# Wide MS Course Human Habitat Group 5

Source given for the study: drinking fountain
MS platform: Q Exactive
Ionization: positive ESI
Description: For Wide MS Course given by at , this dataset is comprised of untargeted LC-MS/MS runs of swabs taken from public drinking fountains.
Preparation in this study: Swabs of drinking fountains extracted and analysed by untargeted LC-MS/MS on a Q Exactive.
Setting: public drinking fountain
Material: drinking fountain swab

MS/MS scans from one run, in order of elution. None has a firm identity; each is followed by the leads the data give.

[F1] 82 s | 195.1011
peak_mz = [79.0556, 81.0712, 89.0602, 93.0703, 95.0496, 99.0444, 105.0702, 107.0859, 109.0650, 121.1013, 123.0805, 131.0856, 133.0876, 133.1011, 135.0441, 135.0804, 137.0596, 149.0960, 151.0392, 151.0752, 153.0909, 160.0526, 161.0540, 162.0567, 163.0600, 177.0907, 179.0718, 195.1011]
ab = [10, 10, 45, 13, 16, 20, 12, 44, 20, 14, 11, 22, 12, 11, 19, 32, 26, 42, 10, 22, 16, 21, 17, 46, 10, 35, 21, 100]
assignment = ["", "", "", "C7H9+", "C6H7O+", "C5H7O2+", "C8H9+", "C8H11+", "C7H9O+", "C9H13+", "C8H11O+", "C10H11+", "", "", "C8H7O2+", "C9H11O+", "C8H9O2+", "C10H13O+", "C8H7O3+", "C9H11O2+", "C9H13O2+", "", "", "", "", "C11H13O2+", "", "C11H15O3+ precursor"]
Interpretation: C11H15O3+; most likely C11H14O3 as [M+H]+. No structure assigned. (p = 0.97)

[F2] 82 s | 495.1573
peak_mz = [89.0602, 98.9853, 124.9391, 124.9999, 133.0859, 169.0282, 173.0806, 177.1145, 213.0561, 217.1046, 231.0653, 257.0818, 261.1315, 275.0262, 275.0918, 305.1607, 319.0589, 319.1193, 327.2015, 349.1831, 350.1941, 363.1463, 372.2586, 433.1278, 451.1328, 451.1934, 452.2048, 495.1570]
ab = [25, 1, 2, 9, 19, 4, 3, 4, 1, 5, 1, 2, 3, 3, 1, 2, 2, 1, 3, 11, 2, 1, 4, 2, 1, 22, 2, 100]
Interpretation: By mass alone: 89.0602 C4H9O2+.

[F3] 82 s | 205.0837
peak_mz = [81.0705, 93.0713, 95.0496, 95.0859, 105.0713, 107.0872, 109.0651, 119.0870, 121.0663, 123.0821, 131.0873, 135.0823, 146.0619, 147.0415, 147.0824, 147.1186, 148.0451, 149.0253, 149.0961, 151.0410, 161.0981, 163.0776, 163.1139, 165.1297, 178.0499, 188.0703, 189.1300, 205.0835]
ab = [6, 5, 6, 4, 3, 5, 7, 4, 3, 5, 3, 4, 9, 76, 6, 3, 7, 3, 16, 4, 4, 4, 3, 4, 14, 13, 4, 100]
assignment = ["C6H9+", "", "C6H7O+", "C7H11+", "", "", "C7H9O+", "", "", "", "", "", "", "C7H8NaO2+", "", "", "", "", "", "", "", "", "", "", "", "", "", "C10H14NaO3+ precursor"]
Interpretation: Best ion formula, uncertain: C10H14NaO3+. This scan alone may not settle the call. (p = 0.79)

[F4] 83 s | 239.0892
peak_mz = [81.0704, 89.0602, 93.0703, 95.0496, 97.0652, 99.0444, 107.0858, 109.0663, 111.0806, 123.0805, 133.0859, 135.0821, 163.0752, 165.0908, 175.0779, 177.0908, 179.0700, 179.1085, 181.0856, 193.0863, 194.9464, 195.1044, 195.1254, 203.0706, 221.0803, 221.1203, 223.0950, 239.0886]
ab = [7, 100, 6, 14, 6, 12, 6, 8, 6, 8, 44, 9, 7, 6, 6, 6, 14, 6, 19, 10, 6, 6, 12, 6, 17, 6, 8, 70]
assignment = ["C6H9+", "C4H9O2+", "C7H9+", "C6H7O+", "C6H9O+", "C5H7O2+", "C8H11+", "", "C7H11O+", "C8H11O+", "", "", "C10H11O2+", "C10H13O2+", "", "", "C10H11O3+", "", "C10H13O3+", "", "", "", "", "", "", "", "", "C10H16NaO5+ precursor"]
Interpretation: C10H16NaO5+; most likely C10H16O5 as [M+Na]+. No structure assigned. (p = 0.89)

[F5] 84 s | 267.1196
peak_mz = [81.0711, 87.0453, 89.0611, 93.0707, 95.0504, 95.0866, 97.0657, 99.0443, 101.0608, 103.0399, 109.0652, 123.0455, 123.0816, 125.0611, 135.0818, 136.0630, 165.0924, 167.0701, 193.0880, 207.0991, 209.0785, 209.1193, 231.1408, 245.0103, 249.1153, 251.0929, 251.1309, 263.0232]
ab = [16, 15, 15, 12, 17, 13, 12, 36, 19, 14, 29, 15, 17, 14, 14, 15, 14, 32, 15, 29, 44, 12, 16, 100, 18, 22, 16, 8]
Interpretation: Losses from the precursor: C2H4O2 to 207.0991. By mass alone: 109.0652 C7H9O+, 99.0443 C5H7O2+.

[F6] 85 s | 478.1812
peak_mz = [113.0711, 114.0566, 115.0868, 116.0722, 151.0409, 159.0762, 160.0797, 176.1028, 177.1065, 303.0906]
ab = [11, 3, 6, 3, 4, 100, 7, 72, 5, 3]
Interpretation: By mass alone: 159.0762 C6H11N2O3+, 115.0868 C5H11N2O+, 113.0711 C5H9N2O+.

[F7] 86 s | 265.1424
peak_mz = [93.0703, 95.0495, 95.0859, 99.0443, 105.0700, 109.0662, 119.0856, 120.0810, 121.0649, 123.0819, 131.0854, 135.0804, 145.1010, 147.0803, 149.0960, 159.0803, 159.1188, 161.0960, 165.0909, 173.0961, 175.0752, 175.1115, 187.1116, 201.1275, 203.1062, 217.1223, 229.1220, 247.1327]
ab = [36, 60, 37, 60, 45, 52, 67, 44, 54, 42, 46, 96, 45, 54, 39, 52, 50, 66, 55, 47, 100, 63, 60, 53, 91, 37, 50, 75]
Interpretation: Losses from the precursor: H2O to 247.1327, 2 H2O to 229.1220, CH2O2 + H2O to 201.1275, C6H10O4 to 119.0856. Formula candidates: C15H21O4+ 0.84. Assuming C15H21O4+: assigned ions: 247.1327 C15H19O3+, 229.1220 C15H17O2+, 217.1223 C14H17O2+, 203.1062 C13H15O2+, 201.1275 C14H17O+, 187.1116 C13H15O+, 175.1115 C12H15O+, 175.0752 C11H11O2+, 173.0961 C12H13O+, 165.0909 C10H13O2+, 161.0960 C11H13O+, 159.0803 C11H11O+, 149.0960 C10H13O+, 147.0803 C10H11O+, 145.1010 C11H13+, 135.0804 C9H11O+, 131.0854 C10H11+, 121.0649 C8H9O+, 119.0856 C9H11+, 105.0700 C8H9+, 99.0443 C5H7O2+, 95.0859 C7H11+, 95.0495 C6H7O+, 93.0703 C7H9+. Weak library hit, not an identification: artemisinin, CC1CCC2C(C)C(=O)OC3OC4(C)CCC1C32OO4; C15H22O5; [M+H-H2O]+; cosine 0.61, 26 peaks. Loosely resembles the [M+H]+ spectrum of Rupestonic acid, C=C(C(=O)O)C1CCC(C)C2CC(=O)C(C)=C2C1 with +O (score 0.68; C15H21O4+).

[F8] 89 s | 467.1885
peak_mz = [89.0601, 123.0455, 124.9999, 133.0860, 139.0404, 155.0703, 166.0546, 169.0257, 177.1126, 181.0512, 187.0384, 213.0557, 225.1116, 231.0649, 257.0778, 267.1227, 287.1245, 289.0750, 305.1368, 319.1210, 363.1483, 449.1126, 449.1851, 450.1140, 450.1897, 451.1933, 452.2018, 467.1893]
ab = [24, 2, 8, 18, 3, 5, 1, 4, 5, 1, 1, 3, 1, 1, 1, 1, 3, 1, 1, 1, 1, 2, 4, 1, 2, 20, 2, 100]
assignment = ["C4H9O2+", "", "", "", "", "C8H11O3+", "", "C9H6NaO2+", "C8H17O4+", "", "", "C13H9O3+", "", "C13H11O4+", "C13H14NaO4+", "", "C15H20NaO4+", "", "", "", "", "", "", "", "", "", "", "C21H32NaO10+ precursor"]
Interpretation: C21H32NaO10+; most likely C21H32O10 as [M+Na]+. No structure assigned. (p = 0.79)

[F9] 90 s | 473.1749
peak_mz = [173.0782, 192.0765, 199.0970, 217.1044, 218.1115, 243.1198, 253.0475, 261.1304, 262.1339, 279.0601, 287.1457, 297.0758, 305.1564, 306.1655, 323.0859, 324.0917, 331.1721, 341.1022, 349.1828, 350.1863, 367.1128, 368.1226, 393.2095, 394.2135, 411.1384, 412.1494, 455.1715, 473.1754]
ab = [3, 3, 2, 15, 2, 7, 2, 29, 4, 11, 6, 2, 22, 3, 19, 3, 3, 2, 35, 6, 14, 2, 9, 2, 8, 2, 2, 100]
assignment = ["C6H14NaO4+", "", "C10H15O4+", "C8H18NaO5+", "", "C10H20NaO5+", "", "C10H22NaO6+", "", "C8H17NaO7P+", "C12H24NaO6+", "", "C12H26NaO7+", "", "C10H21NaO8P+", "", "C14H28NaO7+", "", "C14H30NaO8+", "", "C12H25NaO9P+", "", "C16H34NaO9+", "", "C14H29NaO10P+", "", "", "C16H35NaO12P+ precursor"]
Interpretation: C16H35NaO12P+; most likely C16H35O12P as [M+Na]+. No structure assigned. (p = 0.81).
Possible structures for C16H35O12P [M+Na]+ (probability): O=P(O)(O)OCCOCCOCCOCCOCCOCCOCCOCCO (in silico): 0.14; none of these: 0.86

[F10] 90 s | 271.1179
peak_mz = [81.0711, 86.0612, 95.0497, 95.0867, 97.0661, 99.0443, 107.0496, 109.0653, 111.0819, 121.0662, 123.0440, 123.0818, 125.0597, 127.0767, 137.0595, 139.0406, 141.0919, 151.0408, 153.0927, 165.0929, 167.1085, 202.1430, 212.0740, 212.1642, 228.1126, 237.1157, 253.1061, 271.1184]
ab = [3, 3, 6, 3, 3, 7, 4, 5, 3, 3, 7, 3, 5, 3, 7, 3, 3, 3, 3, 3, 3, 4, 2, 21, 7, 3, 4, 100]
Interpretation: Losses from the precursor: HNCO to 228.1126, C6H10O4 to 125.0597, C6H10O5 to 109.0653, C6H8O6 to 95.0867. By mass alone: 125.0597 C7H9O2+, 123.0440 C7H7O2+, 109.0653 C7H9O+, 107.0496 C7H7O+, 99.0443 C5H7O2+, 95.0497 C6H7O+.

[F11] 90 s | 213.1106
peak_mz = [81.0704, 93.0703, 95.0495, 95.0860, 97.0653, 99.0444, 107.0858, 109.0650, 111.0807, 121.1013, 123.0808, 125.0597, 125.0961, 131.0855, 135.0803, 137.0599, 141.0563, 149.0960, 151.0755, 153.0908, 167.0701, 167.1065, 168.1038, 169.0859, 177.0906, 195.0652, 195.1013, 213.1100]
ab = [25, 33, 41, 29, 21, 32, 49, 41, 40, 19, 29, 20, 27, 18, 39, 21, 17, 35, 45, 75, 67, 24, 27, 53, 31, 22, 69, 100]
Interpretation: Best ion formula, uncertain: C9H18NaO4+. The call may need more than this one scan.

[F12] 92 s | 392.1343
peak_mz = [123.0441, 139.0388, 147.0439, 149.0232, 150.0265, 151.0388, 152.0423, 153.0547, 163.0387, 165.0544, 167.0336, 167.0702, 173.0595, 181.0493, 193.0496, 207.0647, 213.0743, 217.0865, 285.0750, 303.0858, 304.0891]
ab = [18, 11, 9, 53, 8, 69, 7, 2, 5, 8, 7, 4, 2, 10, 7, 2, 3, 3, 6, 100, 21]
assignment = ["C7H7O2+", "C7H7O3+", "C9H7O2+", "C8H5O3+", "", "C8H7O3+", "", "", "C9H7O3+", "C9H9O3+", "C8H7O4+", "", "", "C9H9O4+", "C10H9O4+", "", "", "", "C16H13O5+", "C16H15O6+", ""]
Interpretation: C19H22NO8+; most likely C19H18O8 as [M+NH4]+. No structure assigned. (p = 0.89)

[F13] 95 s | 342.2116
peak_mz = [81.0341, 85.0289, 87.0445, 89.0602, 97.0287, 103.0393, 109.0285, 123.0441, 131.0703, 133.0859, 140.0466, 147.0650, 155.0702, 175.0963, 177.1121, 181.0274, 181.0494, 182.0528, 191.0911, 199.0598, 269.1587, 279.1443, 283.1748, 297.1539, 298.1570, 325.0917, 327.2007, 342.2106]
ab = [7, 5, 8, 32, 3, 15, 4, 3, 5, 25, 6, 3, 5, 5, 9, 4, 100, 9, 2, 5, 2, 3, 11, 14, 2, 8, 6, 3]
assignment = ["C5H5O+", "C4H5O2+", "C4H7O2+", "C4H9O2+", "", "C4H7O3+", "C6H5O2+", "", "C6H11O3+", "", "", "", "C8H11O3+", "C8H15O4+", "C8H17O4+", "", "C9H9O4+", "", "", "", "", "", "C12H27O7+", "C12H25O8+", "", "", "", "C14H32NO8+ precursor"]
Interpretation: Best ion formula, uncertain: C14H32NO8+. (p = 0.67)

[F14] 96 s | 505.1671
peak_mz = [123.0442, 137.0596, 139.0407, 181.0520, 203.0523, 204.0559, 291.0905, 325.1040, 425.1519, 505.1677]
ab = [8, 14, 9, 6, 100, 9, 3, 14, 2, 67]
assignment = ["C7H7O2+", "C8H9O2+", "", "", "C6H12NaO6+", "", "", "C17H18NaO5+", "", "C23H30NaO11+ precursor"]
Interpretation: Tentatively Hovetrichoside A, COc1cc(C(CO)C(OC2OC(CO)C(O)C(O)C2O)c2ccc(O)c(OC)c2)ccc1O or a related isomer (C23H30O11, [M+Na]+). Likely class: Stilbenes. (p = 0.62).
Possible structures for C23H30O11 [M+Na]+ (probability): Hovetrichoside A, COc1cc(C(CO)C(OC2OC(CO)C(O)C(O)C2O)c2ccc(O)c(OC)c2)ccc1O: 0.62; none of these: 0.38

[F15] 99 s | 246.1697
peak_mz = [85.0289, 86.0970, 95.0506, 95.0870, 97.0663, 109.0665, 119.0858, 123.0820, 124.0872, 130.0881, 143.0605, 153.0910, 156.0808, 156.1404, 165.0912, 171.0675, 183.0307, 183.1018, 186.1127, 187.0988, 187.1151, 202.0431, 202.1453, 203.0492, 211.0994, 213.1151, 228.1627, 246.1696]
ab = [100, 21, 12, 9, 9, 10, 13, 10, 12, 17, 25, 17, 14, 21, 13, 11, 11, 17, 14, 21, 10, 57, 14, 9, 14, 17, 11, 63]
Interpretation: Composition C12H24NO4+; not identified further.

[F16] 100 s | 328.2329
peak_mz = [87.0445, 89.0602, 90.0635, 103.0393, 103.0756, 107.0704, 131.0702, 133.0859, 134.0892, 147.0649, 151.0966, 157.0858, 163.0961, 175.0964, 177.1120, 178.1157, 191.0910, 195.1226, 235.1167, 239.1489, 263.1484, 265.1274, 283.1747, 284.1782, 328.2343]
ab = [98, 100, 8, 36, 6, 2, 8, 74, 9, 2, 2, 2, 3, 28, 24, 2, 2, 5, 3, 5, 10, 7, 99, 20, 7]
assignment = ["C4H7O2+", "C4H9O2+", "", "C4H7O3+", "C5H11O2+", "", "C6H11O3+", "", "", "", "", "", "", "C8H15O4+", "C8H17O4+", "", "", "C8H19O5+", "", "C10H23O6+", "", "", "C12H27O7+", "", "C14H34NO7+ precursor"]
Interpretation: C14H34NO7+; most likely C14H30O7 as [M+NH4]+. No structure assigned. Likely class: Organooxygen compounds. (p = 0.78).
Possible structures for C14H30O7 [M+NH4]+ (probability): CCOCCOCCOCCOCCOCCOCCO: 0.30; 2-[2-[2-[2-(2,2-diethoxyethoxy)ethoxy]ethoxy]ethoxy]ethanol, CCOC(COCCOCCOCCOCCO)OCC: 0.03; none of these: 0.67

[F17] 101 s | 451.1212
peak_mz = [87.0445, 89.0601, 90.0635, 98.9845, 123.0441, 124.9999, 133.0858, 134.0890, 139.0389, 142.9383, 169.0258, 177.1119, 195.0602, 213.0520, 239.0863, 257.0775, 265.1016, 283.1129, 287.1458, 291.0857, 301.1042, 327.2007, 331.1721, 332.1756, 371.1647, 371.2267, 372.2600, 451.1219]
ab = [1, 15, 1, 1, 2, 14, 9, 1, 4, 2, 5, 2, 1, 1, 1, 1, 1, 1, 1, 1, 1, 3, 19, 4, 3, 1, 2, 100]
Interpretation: Losses from the precursor: SO3 to 371.1647. By mass alone: 139.0389 C7H7O3+, 123.0441 C7H7O2+, 89.0601 C4H9O2+, 87.0445 C4H7O2+.

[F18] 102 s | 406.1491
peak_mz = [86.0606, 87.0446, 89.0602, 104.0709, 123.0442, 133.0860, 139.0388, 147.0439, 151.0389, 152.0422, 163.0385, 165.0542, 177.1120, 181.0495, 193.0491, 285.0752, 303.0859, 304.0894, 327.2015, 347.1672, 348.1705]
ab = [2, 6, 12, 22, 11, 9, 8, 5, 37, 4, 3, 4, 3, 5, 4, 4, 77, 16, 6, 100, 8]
assignment = ["", "C4H7O2+", "C4H9O2+", "C4H10NO2+", "C7H7O2+", "", "C7H7O3+", "C9H7O2+", "C8H7O3+", "", "", "", "", "C9H9O4+", "C10H9O4+", "", "C16H15O6+", "", "", "", ""]
Interpretation: C20H24NO8+; most likely C20H23NO8 as [M+H]+. No structure assigned. (p = 0.75).
Possible structures for C20H23NO8 [M+H]+ (probability): O=C(O)CCCNCc1c(O)cc(O)c2c1OC(c1ccc(O)c(O)c1)C(O)C2 (in silico): 0.14; none of these: 0.86

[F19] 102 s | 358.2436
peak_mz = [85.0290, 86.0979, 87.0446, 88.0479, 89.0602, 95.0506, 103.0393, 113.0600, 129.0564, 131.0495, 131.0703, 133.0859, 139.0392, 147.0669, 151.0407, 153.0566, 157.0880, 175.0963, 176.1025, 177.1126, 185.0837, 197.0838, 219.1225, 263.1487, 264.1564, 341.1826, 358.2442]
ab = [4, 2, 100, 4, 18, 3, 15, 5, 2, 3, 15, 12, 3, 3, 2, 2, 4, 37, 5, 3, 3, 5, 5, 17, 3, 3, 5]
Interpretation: By mass alone: 131.0703 C6H11O3+, 113.0600 C6H9O2+, 103.0393 C4H7O3+, 89.0602 C4H9O2+, 87.0446 C4H7O2+.
